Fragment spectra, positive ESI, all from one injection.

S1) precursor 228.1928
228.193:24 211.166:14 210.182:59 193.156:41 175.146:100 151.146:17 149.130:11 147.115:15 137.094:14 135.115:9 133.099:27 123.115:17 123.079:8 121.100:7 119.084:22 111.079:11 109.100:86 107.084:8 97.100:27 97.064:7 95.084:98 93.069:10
Losses from the precursor: NH3 to 211.166, H2O to 210.182, H2O + NH3 to 193.156. Retention 26.7 min.

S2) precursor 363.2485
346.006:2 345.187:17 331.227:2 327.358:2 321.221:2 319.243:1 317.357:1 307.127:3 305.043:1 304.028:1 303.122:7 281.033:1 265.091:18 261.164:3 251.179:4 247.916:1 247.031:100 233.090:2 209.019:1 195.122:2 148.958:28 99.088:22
Best ion formula, uncertain: C20H36NaO4+. A better scan would help confirm this. Some main peaks are unassigned, so the spectrum may be mixed. Retention 28.7 min.

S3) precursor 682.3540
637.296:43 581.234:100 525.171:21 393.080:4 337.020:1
Losses from the precursor: C2H7N to 637.296. Ranked ion formulas (unconfirmed): C45H48NO5+ (96% of fragment height). Retention 23.3 min.

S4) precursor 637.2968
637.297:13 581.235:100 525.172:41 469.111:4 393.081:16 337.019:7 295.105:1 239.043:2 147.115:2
Losses from the precursor: C4H8 to 581.235. Ranked ion formulas (unconfirmed): C31H45N2O12+ (96% of fragment height). Retention 23.2 min.

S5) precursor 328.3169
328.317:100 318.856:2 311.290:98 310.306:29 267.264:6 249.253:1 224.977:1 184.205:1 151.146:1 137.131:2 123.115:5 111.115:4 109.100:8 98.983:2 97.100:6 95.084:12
Losses from the precursor: NH3 to 311.290, H2O to 310.306. Retention 28.6 min.

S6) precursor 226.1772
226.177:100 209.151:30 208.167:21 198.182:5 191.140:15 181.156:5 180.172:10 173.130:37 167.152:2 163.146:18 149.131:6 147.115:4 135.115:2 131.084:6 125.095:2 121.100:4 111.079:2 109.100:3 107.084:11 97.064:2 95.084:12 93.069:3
Losses from the precursor: NH3 to 209.151, H2O to 208.167, H2O + NH3 to 191.140, CH2O2 to 180.172. Retention 26.8 min.

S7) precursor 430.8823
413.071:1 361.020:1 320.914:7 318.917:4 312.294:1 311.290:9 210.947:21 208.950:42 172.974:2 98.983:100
Reads as inorganic or metal-containing ion. Retention 20.6 min.

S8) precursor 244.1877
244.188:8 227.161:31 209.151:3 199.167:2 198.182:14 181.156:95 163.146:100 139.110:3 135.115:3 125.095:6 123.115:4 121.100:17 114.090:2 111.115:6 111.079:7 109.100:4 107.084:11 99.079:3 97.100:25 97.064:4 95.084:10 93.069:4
Losses from the precursor: NH3 to 227.161, CH2O2 to 198.182. Retention 28.4 min.

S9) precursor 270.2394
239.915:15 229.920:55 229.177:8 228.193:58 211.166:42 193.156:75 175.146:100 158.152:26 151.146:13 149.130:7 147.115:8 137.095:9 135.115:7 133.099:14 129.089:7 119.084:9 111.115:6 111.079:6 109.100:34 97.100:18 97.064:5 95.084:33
Losses from the precursor: C3H6 to 228.193, C3H9N to 211.166. Retention 26.9 min.

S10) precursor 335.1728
335.172:100[C19H24N2NaO2+ precursor] 317.286:4 295.142:6[C16H20N2NaO2+ (loss of C3H4)] 291.263:2 281.127:2[C15H18N2NaO2+ (loss of C4H6)] 279.111:12[C15H16N2NaO2+ (loss of C4H8)] 277.133:3 271.201:8 243.171:15 223.048:7[C11H8N2NaO2+ (loss of C8H16)] 215.140:5[C13H20NaO+ (loss of C6H4N2O)] 193.038:1[C10H6N2NaO+ (loss of C9H18O)] 161.034:6[C8H5N2O2+ (loss of C11H19Na)] 159.078:2[C9H12NaO+ (loss of C10H12N2O)] 149.131:2 137.130:2 123.115:5 123.079:1[C6H12NaO+] 121.099:2 109.100:6 97.100:2[C7H13+] 95.084:7
Best ion formula, uncertain: C19H24N2NaO2+. Retention 21.4 min.

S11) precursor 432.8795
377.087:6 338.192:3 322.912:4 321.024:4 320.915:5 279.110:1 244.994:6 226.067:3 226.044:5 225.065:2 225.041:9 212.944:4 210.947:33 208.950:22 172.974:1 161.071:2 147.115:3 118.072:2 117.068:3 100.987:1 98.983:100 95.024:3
Reads as inorganic or metal-containing ion. Retention 18.6 min.

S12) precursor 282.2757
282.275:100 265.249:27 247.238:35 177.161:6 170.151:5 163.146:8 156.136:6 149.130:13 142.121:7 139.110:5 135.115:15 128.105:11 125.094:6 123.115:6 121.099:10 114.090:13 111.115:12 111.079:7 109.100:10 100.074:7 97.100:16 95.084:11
Losses from the precursor: NH3 to 265.249, H2O + NH3 to 247.238. Retention 24.5 min.

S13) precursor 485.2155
485.217:66[C25H34NaO8+ precursor] 429.153:100[C21H26NaO8+ (loss of C4H8)] 417.152:2 373.091:10[C17H18NaO8+ (loss of C8H16)] 361.090:2 353.182:1 335.172:17 297.121:5 279.111:24 271.202:19 243.170:3 241.192:5 241.059:1 223.048:16 215.140:9[C13H20NaO+] 213.160:3 193.038:2 159.078:4 151.050:4 133.084:1 105.109:4 104.106:10
Best ion formula, uncertain: C25H34NaO8+. A better scan would help confirm this. Retention 22.7 min.

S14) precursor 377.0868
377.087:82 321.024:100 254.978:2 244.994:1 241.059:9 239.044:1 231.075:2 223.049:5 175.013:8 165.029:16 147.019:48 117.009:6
Losses from the precursor: C4H8 to 321.024. Retention 21.1 min.

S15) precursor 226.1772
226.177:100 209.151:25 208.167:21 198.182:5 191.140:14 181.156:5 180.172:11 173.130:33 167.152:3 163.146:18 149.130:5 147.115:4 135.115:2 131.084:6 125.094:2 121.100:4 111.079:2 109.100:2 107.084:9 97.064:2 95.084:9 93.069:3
Losses from the precursor: NH3 to 209.151, H2O to 208.167, H2O + NH3 to 191.140, CH2O2 to 180.172. Retention 28.4 min.

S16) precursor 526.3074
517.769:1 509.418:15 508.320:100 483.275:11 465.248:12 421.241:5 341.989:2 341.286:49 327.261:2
Best ion formula, uncertain: C33H40N3O3+. A better scan would help confirm this. Some main peaks are unassigned, so the spectrum may be mixed. Retention 19.8 min.

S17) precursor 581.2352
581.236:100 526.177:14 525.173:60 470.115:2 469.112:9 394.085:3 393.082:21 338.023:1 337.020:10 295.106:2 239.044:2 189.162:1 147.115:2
Losses from the precursor: C4H8 to 525.173. Ranked ion formulas (unconfirmed): C27H37N2O12+ (83% of fragment height). Retention 23.2 min.

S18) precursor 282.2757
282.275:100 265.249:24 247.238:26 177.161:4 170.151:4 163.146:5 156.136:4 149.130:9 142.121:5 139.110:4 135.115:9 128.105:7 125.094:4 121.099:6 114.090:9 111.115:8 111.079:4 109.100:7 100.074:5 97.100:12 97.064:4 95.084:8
Losses from the precursor: NH3 to 265.249, H2O + NH3 to 247.238. Retention 25.4 min.

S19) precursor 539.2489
522.407:6 521.389:6 520.592:1 483.188:100[C25H27F3N2NaO3+ (loss of C4H8)] 287.071:3 253.074:16 230.996:31 183.978:5 174.973:12 159.041:34 143.997:1 141.018:1 130.976:3
C29H35F3N2O3, seen as [M+Na]+; assigned to Siponimod, CCc1cc(C(C)=NOCc2ccc(C3CCCCC3)c(C(F)(F)F)c2)ccc1CN1CC(C(=O)O)C1. Class: Benzene and substituted derivatives. A better scan would help confirm this. Retention 25.1 min.
Ranked candidates for C29H35F3N2O3 [M+Na]+: Siponimod, CCc1cc(C(C)=NOCc2ccc(C3CCCCC3)c(C(F)(F)F)c2)ccc1CN1CC(C(=O)O)C1 (92%); none of these (8%)

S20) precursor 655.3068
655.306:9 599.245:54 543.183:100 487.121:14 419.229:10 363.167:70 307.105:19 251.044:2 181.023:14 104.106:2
Losses from the precursor: C4H8 to 599.245. Ranked ion formulas (unconfirmed): C31H47N2O13+ (97% of fragment height). Retention 19.4 min.

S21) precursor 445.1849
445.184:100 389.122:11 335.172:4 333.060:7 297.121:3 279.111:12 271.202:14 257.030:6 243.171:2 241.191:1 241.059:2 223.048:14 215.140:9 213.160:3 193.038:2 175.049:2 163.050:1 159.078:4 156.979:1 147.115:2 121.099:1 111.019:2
Losses from the precursor: C4H8 to 389.122. Small ions: 111.019 C4H3N2O2+. Retention 18.4 min.

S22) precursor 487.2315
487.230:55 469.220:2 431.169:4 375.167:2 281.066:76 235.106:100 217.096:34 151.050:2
Ranked ion formulas (unconfirmed): C26H32N4NaO4+ (100% of fragment height). Retention 21.4 min.

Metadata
Species: Homo sapiens
MS platform: LTQ Orbitrap Velos
Material: cultured lung cells, lipid extract
Method: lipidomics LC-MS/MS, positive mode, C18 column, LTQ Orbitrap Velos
Time: 0 h
Treatment: mock infection
Extract: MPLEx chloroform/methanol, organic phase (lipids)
Strain: Calu-3
Dataset: Human Calu-3 cell lipidome response to H1N1
Accession: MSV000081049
